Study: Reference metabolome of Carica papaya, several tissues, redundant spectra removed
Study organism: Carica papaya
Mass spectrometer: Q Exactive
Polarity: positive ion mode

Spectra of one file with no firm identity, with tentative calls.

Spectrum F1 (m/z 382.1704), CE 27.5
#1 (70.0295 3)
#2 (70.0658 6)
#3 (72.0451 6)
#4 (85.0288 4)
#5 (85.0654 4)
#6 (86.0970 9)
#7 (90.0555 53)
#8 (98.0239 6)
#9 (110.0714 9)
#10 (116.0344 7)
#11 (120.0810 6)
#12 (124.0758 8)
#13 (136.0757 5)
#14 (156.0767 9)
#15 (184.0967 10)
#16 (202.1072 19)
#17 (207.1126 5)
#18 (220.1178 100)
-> [M+H]+ of C15H27NO10; a weak lead is CC(C)(COC1OC(CO)C(O)C(O)C1O)C(O)C(=O)NCCC(=O)O or something close to it.
Possible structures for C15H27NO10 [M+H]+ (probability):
  CC(C)(COC1OC(CO)C(O)C(O)C1O)C(O)C(=O)NCCC(=O)O: 22%
  none of these: 78%
Assigned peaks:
  70.0658 C4H8N+
  72.0451 C3H6NO+
  85.0654 C5H9O+
  86.0970 C5H12N+
  90.0555 C3H8NO2+
  98.0239 C4H4NO2+
  116.0344 C4H6NO3+
  120.0810 C8H10N+
  124.0758 C7H10NO+
  136.0757 C8H10NO+
  184.0967 C9H14NO3+
  202.1072 C9H16NO4+
  220.1178 C9H18NO5+

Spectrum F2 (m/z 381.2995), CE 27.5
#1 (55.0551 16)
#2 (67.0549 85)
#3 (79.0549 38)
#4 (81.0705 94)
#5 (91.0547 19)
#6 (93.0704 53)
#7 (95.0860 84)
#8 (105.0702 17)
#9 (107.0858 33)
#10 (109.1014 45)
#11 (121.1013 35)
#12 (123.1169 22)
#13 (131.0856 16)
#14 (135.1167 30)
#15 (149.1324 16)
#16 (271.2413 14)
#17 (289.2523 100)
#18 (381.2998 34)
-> Ion C23H41O4+, likely [M+H]+ of C23H40O4; structure open. Class: Glycerolipids.
Assigned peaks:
  55.0551 C4H7+
  67.0549 C5H7+
  79.0549 C6H7+
  81.0705 C6H9+
  91.0547 C7H7+
  93.0704 C7H9+
  95.0860 C7H11+
  105.0702 C8H9+
  107.0858 C8H11+
  109.1014 C8H13+
  121.1013 C9H13+
  123.1169 C9H15+
  131.0856 C10H11+
  135.1167 C10H15+
  149.1324 C11H17+
  271.2413 C20H31+
  289.2523 C20H33O+ (C3H8O3 lost)
  381.2998 C23H41O4+ precursor

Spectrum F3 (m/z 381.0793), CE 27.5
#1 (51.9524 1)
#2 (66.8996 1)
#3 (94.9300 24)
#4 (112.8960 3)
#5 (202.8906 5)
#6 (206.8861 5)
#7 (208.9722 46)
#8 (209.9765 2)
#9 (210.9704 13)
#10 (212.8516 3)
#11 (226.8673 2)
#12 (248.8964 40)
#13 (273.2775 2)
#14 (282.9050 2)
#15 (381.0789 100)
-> Likely inorganic or metal-containing ion.

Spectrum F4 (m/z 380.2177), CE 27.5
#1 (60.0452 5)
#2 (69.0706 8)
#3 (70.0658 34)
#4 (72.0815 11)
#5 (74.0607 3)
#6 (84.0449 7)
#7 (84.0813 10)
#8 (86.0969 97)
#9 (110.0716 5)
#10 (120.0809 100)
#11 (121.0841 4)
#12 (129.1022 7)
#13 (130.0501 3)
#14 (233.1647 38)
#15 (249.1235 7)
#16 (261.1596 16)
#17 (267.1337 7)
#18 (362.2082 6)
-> [M+H]+ of C19H29N3O5; a weak lead is Leu-Phe-Thr, CC(C)CC(N)C(=O)NC(Cc1ccccc1)C(=O)NC(C(=O)O)C(C)O or something close to it.
Possible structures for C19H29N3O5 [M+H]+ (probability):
  Ile-Phe-Thr, CCC(C)C(N)C(=O)NC(Cc1ccccc1)C(=O)NC(C(=O)O)C(C)O: 11%
  Leu-Phe-Thr, CC(C)CC(N)C(=O)NC(Cc1ccccc1)C(=O)NC(C(=O)O)C(C)O: 10%
  none of these: 79%
Assigned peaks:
  60.0452 C2H6NO+
  69.0706 C5H9+
  70.0658 C4H8N+
  72.0815 C4H10N+
  84.0449 C4H6NO+
  84.0813 C5H10N+
  86.0969 C5H12N+
  110.0716 C5H8N3+
  120.0809 C8H10N+
  129.1022 C6H13N2O+
  233.1647 C14H21N2O+
  249.1235 C13H17N2O3+
  261.1596 C15H21N2O2+
  267.1337 C13H19N2O4+
  362.2082 C19H28N3O4+ (H2O lost)

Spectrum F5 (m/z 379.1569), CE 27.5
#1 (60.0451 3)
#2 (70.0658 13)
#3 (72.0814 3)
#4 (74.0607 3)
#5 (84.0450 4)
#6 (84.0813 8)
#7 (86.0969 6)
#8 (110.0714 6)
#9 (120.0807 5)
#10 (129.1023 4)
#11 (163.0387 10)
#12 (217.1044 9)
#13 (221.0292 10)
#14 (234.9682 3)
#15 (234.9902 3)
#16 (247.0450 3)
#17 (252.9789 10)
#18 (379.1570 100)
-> Precursor loses C6H10O5 to 217.1044. Small ions: 120.0807 C8H10N+, 110.0714 C5H8N3+, 86.0969 C5H12N+, 84.0813 C5H10N+, 84.0450 C4H6NO+, 74.0607 C3H8NO+, 72.0814 C4H10N+, 70.0658 C4H8N+, 60.0451 C2H6NO+. Often a marker: 120.0807 (phenylalanine immonium), 110.0714 (histidine immonium), 86.0969 (leucine or isoleucine immonium); isomers are possible. No formula scored well. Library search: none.

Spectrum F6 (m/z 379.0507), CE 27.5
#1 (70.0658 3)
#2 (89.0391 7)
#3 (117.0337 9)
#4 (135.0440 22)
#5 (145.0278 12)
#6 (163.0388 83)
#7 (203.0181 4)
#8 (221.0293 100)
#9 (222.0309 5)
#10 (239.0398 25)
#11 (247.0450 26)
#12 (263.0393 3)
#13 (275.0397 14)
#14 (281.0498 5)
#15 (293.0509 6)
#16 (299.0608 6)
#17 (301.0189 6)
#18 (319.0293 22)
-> Probably not a sample metabolite as such: calcium adduct ion, CaC14H17N3O5S+.

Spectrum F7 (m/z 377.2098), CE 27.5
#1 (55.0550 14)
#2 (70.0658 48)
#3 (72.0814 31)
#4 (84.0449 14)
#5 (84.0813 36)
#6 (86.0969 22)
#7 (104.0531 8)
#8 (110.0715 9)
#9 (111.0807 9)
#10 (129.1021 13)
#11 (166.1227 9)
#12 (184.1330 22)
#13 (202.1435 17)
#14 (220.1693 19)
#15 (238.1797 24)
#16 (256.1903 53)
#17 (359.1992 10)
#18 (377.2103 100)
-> Precursor loses H2O to 359.1992. Formula candidates: C17H33N2O5S+ (96% of fragment height). If right, neutral C17H32N2O5S, [M+H]+. Assuming C17H33N2O5S+: peaks explained: 359.1992 C17H31N2O4S+, 256.1903 C14H26NO3+, 238.1797 C14H24NO2+, 220.1693 C14H22NO+, 202.1435 C10H20NO3+, 184.1330 C10H18NO2+, 166.1227 C10H16NO+, 129.1021 C6H13N2O+, 111.0807 C7H11O+, 104.0531 C4H10NS+, 86.0969 C5H12N+, 84.0813 C5H10N+, 84.0449 C4H6NO+, 72.0814 C4H10N+, 70.0658 C4H8N+, 55.0550 C4H7+. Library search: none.

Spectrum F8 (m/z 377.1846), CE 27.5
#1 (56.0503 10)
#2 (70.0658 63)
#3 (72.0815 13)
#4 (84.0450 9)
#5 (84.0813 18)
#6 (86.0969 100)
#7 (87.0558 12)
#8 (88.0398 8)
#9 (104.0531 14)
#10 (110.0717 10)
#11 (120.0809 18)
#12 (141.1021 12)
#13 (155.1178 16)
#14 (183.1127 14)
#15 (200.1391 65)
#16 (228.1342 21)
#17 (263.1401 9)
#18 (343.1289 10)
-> Formula candidates: C15H29N4O5S+ (93% of fragment height). If right, neutral C15H28N4O5S, [M+H]+. Assuming C15H29N4O5S+: peaks explained: 263.1401 C14H19N2O3+, 228.1342 C10H18N3O3+, 200.1391 C9H18N3O2+, 183.1127 C9H15N2O2+, 155.1178 C8H15N2O+, 141.1021 C7H13N2O+, 120.0809 C8H10N+, 110.0717 C5H8N3+, 104.0531 C4H10NS+, 88.0398 C3H6NO2+, 87.0558 C3H7N2O+, 86.0969 C5H12N+, 84.0813 C5H10N+, 84.0450 C4H6NO+, 72.0815 C4H10N+, 70.0658 C4H8N+, 56.0503 C3H6N+. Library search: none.

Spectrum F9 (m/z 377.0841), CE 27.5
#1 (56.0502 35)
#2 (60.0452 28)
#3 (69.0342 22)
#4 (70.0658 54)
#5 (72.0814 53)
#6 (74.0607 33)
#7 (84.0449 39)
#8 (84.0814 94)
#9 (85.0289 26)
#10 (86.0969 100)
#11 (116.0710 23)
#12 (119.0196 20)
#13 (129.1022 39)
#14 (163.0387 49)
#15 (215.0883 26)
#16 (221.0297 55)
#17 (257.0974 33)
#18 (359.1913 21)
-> Small ions: 116.0710 C5H10NO2+, 86.0969 C5H12N+, 85.0289 C4H5O2+, 84.0814 C5H10N+, 84.0449 C4H6NO+, 74.0607 C3H8NO+, 72.0814 C4H10N+, 70.0658 C4H8N+, 69.0342 C4H5O+, 60.0452 C2H6NO+, 56.0502 C3H6N+. Often a marker: 86.0969 (leucine or isoleucine immonium), 84.0814 (lysine or pipecolate immonium), 84.0449 (glutamate or glutamine fragment); isomers are possible. No formula scored well. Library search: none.

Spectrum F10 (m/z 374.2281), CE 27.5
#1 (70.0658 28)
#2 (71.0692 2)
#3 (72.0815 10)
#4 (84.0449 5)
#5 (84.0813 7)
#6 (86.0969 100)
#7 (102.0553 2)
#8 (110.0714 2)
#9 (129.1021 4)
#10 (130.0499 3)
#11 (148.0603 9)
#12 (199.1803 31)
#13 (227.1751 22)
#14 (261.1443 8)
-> [M+H]+ of C17H31N3O6; a weak lead is Ile-Ile-Glu, CCC(C)C(N)C(=O)NC(C(=O)NC(CCC(=O)O)C(=O)O)C(C)CC or something close to it.
Possible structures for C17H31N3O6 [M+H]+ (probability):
  Ile-Ile-Glu, CCC(C)C(N)C(=O)NC(C(=O)NC(CCC(=O)O)C(=O)O)C(C)CC: 17%
  Leu-Leu-Glu, CC(C)CC(N)C(=O)NC(CC(C)C)C(=O)NC(CCC(=O)O)C(=O)O: 10%
  Ile-Leu-Glu, CCC(C)C(N)C(=O)NC(CC(C)C)C(=O)NC(CCC(=O)O)C(=O)O: 7%
  Leu-Ile-Glu, CCC(C)C(NC(=O)C(N)CC(C)C)C(=O)NC(CCC(=O)O)C(=O)O: 5%
  none of these: 61%
Assigned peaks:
  70.0658 C4H8N+
  72.0815 C4H10N+
  84.0449 C4H6NO+
  84.0813 C5H10N+
  86.0969 C5H12N+
  148.0603 C5H10NO4+
  199.1803 C11H23N2O+
  227.1751 C12H23N2O2+
  261.1443 C11H21N2O5+

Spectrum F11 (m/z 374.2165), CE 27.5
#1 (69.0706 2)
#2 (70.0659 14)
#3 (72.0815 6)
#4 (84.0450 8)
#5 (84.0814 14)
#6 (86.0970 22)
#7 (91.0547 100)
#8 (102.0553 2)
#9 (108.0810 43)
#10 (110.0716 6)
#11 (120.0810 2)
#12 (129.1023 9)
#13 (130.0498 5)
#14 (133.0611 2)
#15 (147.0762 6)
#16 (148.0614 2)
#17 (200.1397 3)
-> Small ions: 147.0762 C5H11N2O3+, 108.0810 C7H10N+, 91.0547 C7H7+, 86.0970 C5H12N+, 84.0814 C5H10N+, 84.0450 C4H6NO+, 72.0815 C4H10N+, 70.0659 C4H8N+. Often a marker: 91.0547 (benzyl or tropylium), 86.0970 (leucine or isoleucine immonium); isomers are possible. No formula scored well. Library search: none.

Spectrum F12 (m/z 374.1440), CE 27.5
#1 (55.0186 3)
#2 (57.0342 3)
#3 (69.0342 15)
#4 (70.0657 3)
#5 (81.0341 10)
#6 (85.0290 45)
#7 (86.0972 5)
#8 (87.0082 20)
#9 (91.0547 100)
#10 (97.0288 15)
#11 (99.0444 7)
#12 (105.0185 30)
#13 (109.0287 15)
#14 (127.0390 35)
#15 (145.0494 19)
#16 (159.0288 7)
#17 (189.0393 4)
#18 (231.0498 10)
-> [M+NH4]+ of C16H20O9; a weak lead is O=C(O)CC(=O)OCC1OC(OCc2ccccc2)C(O)C(O)C1O or something close to it. Class: Organooxygen compounds.
Possible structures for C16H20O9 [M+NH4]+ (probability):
  O=C(O)CC(=O)OCC1OC(OCc2ccccc2)C(O)C(O)C1O: 56%
  none of these: 44%
Assigned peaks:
  69.0342 C4H5O+
  81.0341 C5H5O+
  85.0290 C4H5O2+
  87.0082 C3H3O3+
  91.0547 C7H7+
  97.0288 C5H5O2+
  99.0444 C5H7O2+
  105.0185 C3H5O4+
  109.0287 C6H5O2+
  127.0390 C6H7O3+
  145.0494 C6H9O4+
  159.0288 C6H7O5+
  231.0498 C9H11O7+

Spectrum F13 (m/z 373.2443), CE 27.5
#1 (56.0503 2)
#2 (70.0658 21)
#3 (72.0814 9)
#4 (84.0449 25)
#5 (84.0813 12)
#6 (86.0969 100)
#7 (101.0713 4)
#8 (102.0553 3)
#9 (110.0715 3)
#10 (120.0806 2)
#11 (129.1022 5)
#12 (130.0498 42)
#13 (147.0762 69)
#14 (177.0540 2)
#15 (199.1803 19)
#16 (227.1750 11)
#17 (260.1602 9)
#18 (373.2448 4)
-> [M+H]+ of C17H32N4O5; a weak lead is Ile-Ile-Gln, CCC(C)C(N)C(=O)NC(C(=O)NC(CCC(N)=O)C(=O)O)C(C)CC or something close to it.
Possible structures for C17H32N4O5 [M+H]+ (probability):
  Ile-Ile-Gln, CCC(C)C(N)C(=O)NC(C(=O)NC(CCC(N)=O)C(=O)O)C(C)CC: 12%
  Ile-Leu-Gln, CCC(C)C(N)C(=O)NC(CC(C)C)C(=O)NC(CCC(N)=O)C(=O)O: 4%
  Leu-Leu-Gln, CC(C)CC(N)C(=O)NC(CC(C)C)C(=O)NC(CCC(N)=O)C(=O)O: 3%
  none of these: 81%
Assigned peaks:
  70.0658 C4H8N+
  72.0814 C4H10N+
  84.0449 C4H6NO+
  84.0813 C5H10N+
  86.0969 C5H12N+
  101.0713 C4H9N2O+
  129.1022 C6H13N2O+
  130.0498 C5H8NO3+
  147.0762 C5H11N2O3+
  199.1803 C11H23N2O+
  227.1750 C12H23N2O2+
  260.1602 C11H22N3O4+
  373.2448 C17H33N4O5+ precursor

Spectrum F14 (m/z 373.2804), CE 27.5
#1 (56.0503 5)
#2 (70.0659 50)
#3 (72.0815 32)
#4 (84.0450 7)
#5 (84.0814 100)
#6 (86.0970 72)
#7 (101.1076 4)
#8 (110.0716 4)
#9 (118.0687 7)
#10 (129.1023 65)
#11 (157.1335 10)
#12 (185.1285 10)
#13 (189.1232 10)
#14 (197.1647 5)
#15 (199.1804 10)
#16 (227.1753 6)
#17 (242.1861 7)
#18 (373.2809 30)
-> [M+H]+ of C18H36N4O4; a weak lead is Lys-Ile-Leu, CCC(C)C(NC(=O)C(N)CCCCN)C(=O)NC(CC(C)C)C(=O)O or something close to it.
Assigned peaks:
  56.0503 C3H6N+
  70.0659 C4H8N+
  72.0815 C4H10N+
  84.0450 C4H6NO+
  84.0814 C5H10N+
  86.0970 C5H12N+
  110.0716 C5H8N3+
  129.1023 C6H13N2O+
  157.1335 C8H17N2O+
  185.1285 C9H17N2O2+
  189.1232 C8H17N2O3+
  197.1647 C11H21N2O+
  199.1804 C11H23N2O+
  227.1753 C12H23N2O2+
  242.1861 C12H24N3O2+
  373.2809 C18H37N4O4+ precursor

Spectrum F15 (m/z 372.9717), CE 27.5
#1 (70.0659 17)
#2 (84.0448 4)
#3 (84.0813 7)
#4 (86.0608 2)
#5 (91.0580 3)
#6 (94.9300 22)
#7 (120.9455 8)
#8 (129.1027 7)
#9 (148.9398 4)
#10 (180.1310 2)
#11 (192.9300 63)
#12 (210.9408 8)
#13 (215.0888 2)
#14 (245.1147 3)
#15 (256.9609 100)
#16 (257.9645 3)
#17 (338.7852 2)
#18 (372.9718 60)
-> Likely inorganic or metal-containing ion.

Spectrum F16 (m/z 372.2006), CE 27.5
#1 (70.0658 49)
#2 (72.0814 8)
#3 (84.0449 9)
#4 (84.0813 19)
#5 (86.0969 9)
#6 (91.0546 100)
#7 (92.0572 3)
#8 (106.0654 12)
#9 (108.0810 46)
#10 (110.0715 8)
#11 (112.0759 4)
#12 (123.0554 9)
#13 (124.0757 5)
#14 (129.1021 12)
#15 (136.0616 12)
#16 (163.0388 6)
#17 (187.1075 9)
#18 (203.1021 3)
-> Small ions: 123.0554 C6H7N2O+, 108.0810 C7H10N+, 106.0654 C7H8N+, 91.0546 C7H7+, 86.0969 C5H12N+, 84.0813 C5H10N+, 84.0449 C4H6NO+, 72.0814 C4H10N+, 70.0658 C4H8N+. Often a marker: 91.0546 (benzyl or tropylium), 84.0813 (lysine or pipecolate immonium), 70.0658 (proline immonium); isomers are possible. No formula scored well. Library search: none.

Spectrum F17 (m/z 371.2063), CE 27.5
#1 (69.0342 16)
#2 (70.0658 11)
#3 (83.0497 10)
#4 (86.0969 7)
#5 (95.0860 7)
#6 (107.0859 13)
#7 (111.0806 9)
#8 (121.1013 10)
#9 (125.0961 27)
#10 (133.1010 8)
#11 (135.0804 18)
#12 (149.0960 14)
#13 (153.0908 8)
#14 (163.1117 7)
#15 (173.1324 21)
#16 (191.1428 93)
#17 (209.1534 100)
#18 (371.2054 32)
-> Precursor loses C6H10O5 to 209.1534, C6H12O6 to 191.1428. Small ions: 173.1324 C13H17+, 133.1010 C10H13+, 121.1013 C9H13+, 111.0806 C7H11O+, 107.0859 C8H11+, 95.0860 C7H11+, 86.0969 C5H12N+, 83.0497 C5H7O+, 70.0658 C4H8N+, 69.0342 C4H5O+. No formula scored well. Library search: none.

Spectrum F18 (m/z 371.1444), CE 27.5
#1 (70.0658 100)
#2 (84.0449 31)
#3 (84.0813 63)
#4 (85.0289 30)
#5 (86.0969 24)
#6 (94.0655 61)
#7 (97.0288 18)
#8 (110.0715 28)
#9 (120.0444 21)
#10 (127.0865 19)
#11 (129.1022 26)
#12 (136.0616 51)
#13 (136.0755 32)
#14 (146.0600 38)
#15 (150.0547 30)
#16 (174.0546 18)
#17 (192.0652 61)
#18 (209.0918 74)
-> Precursor loses C6H10O5 to 209.0918. Formula candidates: C16H23N2O8+ (89% of fragment height). If right, neutral C16H22N2O8, [M+H]+. Assuming C16H23N2O8+: fragments: 209.0918 C10H13N2O3+, 192.0652 C10H10NO3+, 174.0546 C10H8NO2+, 150.0547 C8H8NO2+, 146.0600 C9H8NO+, 136.0755 C8H10NO+, 136.0616 C4H10NO4+, 129.1022 C6H13N2O+, 127.0865 C6H11N2O+, 120.0444 C7H6NO+, 97.0288 C5H5O2+, 94.0655 C6H8N+, 86.0969 C5H12N+, 85.0289 C4H5O2+, 84.0813 C5H10N+, 84.0449 C4H6NO+, 70.0658 C4H8N+. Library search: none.

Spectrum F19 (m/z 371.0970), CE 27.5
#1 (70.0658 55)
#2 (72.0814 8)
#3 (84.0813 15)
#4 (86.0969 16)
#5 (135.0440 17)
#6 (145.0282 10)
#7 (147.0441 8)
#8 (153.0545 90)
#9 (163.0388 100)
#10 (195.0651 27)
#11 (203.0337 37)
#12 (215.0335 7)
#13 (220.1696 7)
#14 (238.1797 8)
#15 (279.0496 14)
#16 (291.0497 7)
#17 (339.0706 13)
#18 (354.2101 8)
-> Precursor loses CH4O to 339.0706, C6H8O6 to 195.0651. Small ions: 86.0969 C5H12N+, 84.0813 C5H10N+, 72.0814 C4H10N+, 70.0658 C4H8N+. Often a marker: 86.0969 (leucine or isoleucine immonium), 70.0658 (proline immonium); isomers are possible. No formula scored well. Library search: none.

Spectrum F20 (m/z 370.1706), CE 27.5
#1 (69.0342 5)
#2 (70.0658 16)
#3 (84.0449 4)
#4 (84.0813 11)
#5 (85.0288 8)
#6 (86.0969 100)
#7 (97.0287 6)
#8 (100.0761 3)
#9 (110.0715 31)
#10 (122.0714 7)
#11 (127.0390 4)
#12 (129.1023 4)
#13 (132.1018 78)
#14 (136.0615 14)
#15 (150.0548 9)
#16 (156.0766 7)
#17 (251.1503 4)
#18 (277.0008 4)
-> Small ions: 156.0766 C6H10N3O2+, 122.0714 C6H8N3+, 110.0715 C5H8N3+, 97.0287 C5H5O2+, 86.0969 C5H12N+, 85.0288 C4H5O2+, 84.0813 C5H10N+, 70.0658 C4H8N+. Often a marker: 110.0715 (histidine immonium), 86.0969 (leucine or isoleucine immonium), 70.0658 (proline immonium); isomers are possible. No formula scored well. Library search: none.

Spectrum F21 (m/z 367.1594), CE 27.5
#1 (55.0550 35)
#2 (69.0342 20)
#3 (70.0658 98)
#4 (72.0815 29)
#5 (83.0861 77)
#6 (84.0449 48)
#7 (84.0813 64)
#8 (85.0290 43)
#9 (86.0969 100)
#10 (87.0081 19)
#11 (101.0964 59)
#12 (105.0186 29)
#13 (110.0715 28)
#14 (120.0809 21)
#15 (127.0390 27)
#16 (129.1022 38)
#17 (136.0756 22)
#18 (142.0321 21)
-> Small ions: 120.0809 C8H10N+, 110.0715 C5H8N3+, 105.0186 C3H5O4+, 101.0964 C6H13O+, 87.0081 C3H3O3+, 86.0969 C5H12N+, 85.0290 C4H5O2+, 84.0813 C5H10N+, 84.0449 C4H6NO+, 83.0861 C6H11+, 72.0815 C4H10N+, 70.0658 C4H8N+, 69.0342 C4H5O+, 55.0550 C4H7+. Often a marker: 120.0809 (phenylalanine immonium), 110.0715 (histidine immonium), 86.0969 (leucine or isoleucine immonium); isomers are possible. No formula scored well. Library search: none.

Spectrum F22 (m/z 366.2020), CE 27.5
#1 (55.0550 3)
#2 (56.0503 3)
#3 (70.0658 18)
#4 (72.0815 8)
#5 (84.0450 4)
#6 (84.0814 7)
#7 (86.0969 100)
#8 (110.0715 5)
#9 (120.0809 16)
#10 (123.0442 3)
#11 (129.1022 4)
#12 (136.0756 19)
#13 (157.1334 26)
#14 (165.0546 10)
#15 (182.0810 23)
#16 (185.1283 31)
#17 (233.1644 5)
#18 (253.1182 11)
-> [M+H]+ of C18H27N3O5; a weak lead is Ala-Ile-Tyr, CCC(C)C(NC(=O)C(C)N)C(=O)NC(Cc1ccc(O)cc1)C(=O)O or something close to it.
Possible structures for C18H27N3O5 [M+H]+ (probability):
  Ile-Ala-Tyr, CCC(C)C(N)C(=O)NC(C)C(=O)NC(Cc1ccc(O)cc1)C(=O)O: 17%
  Ala-Ile-Tyr, CCC(C)C(NC(=O)C(C)N)C(=O)NC(Cc1ccc(O)cc1)C(=O)O: 10%
  Leu-Ala-Tyr, CC(C)CC(N)C(=O)NC(C)C(=O)NC(Cc1ccc(O)cc1)C(=O)O: 6%
  none of these: 67%
Assigned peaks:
  70.0658 C4H8N+
  72.0815 C4H10N+
  84.0814 C5H10N+
  86.0969 C5H12N+
  110.0715 C5H8N3+
  120.0809 C8H10N+
  136.0756 C8H10NO+
  157.1334 C8H17N2O+
  165.0546 C9H9O3+
  182.0810 C9H12NO3+
  185.1283 C9H17N2O2+
  233.1644 C14H21N2O+
  253.1182 C12H17N2O4+

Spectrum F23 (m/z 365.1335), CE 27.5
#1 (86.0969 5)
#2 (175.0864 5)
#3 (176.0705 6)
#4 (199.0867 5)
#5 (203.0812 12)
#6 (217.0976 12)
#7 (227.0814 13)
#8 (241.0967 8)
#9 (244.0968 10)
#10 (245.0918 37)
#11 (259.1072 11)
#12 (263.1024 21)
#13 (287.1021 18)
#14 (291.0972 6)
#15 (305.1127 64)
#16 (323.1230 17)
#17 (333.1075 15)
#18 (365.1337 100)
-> Ion C17H21N2O7+, likely [M+H]+ of C17H20N2O7; structure open.
Assigned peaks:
  86.0969 C5H12N+
  175.0864 C10H11N2O+
  176.0705 C10H10NO2+
  199.0867 C12H11N2O+
  203.0812 C11H11N2O2+
  217.0976 C12H13N2O2+
  227.0814 C13H11N2O2+
  241.0967 C14H13N2O2+
  244.0968 C14H14NO3+
  245.0918 C13H13N2O3+
  259.1072 C14H15N2O3+
  263.1024 C13H15N2O4+
  287.1021 C15H15N2O4+ (C2H6O3 lost)
  291.0972 C14H15N2O5+ (C3H6O2 lost)
  305.1127 C15H17N2O5+ (C2H4O2 lost)
  323.1230 C15H19N2O6+ (C2H2O lost)
  333.1075 C16H17N2O6+ (CH4O lost)
  365.1337 C17H21N2O7+ precursor

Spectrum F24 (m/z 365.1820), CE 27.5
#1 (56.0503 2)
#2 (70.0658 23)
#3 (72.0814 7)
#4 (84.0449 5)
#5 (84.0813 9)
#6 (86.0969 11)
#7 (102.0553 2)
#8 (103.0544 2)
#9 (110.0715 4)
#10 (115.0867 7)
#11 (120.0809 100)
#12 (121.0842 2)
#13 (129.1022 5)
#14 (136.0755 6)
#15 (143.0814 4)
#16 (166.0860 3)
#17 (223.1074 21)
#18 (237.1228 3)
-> Small ions: 120.0809 C8H10N+, 115.0867 C5H11N2O+, 86.0969 C5H12N+, 84.0813 C5H10N+, 84.0449 C4H6NO+, 72.0814 C4H10N+, 70.0658 C4H8N+. Often a marker: 120.0809 (phenylalanine immonium), 70.0658 (proline immonium); isomers are possible. Formula candidates: C17H25N4O5+ (100% of fragment height). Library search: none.

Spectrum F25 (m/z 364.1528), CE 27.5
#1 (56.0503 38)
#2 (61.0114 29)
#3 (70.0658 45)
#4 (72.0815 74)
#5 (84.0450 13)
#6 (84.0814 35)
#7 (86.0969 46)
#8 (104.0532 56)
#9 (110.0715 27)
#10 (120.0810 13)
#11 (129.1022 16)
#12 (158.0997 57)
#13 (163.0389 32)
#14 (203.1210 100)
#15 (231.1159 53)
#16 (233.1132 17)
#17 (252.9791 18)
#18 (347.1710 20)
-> Best ion formula, uncertain: C14H26N3O6S+.
Possible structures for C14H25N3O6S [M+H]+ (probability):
  Met-Val-Asp, CSCCC(N)C(=O)NC(C(=O)NC(CC(=O)O)C(=O)O)C(C)C: 39%
  none of these: 61%
Assigned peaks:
  56.0503 C3H6N+
  61.0114 C2H5S+
  70.0658 C4H8N+
  72.0815 C4H10N+
  84.0450 C4H6NO+
  84.0814 C5H10N+
  86.0969 C5H12N+
  104.0532 C4H10NS+
  110.0715 C5H8N3+
  120.0810 C8H10N+
  129.1022 C6H13N2O+
  158.0997 C8H16NS+
  163.0389 C9H7O3+
  203.1210 C9H19N2OS+
  231.1159 C10H19N2O2S+
  233.1132 C9H17N2O5+
